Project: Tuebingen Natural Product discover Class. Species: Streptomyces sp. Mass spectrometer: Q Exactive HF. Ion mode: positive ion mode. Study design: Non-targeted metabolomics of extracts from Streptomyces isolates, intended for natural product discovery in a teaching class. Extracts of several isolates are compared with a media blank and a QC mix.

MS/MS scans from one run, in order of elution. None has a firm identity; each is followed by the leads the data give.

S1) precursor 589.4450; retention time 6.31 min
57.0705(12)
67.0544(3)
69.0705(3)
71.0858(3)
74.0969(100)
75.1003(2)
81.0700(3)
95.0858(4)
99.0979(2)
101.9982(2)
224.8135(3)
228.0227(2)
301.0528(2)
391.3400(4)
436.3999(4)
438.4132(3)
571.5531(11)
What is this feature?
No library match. No formula scored well. Low-mass fragments fit 74.0969 C4H12N+, 57.0705 C4H9+.

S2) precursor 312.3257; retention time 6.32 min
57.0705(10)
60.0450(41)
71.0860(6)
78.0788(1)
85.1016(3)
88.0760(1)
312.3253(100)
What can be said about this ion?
[M+H]+ of C20H41NO; a weak lead is N-octadecylacetamide, CCCCCCCCCCCCCCCCCCNC(C)=O or something close to it.
Fragment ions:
- m/z 312.3253 C20H42NO+ (precursor)
- m/z 85.1016 C6H13+
- m/z 71.0860 C5H11+
- m/z 60.0450 C2H6NO+
- m/z 57.0705 C4H9+
Possible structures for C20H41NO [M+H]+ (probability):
- N-octadecylacetamide, CCCCCCCCCCCCCCCCCCNC(C)=O, p=69%
- none of these, p=31%

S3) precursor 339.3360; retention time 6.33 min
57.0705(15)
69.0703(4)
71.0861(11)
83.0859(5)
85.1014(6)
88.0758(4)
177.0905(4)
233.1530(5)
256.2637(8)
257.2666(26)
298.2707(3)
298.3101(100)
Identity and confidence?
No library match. No formula scored well. Low-mass fragments fit 85.1014 C6H13+, 71.0861 C5H11+.
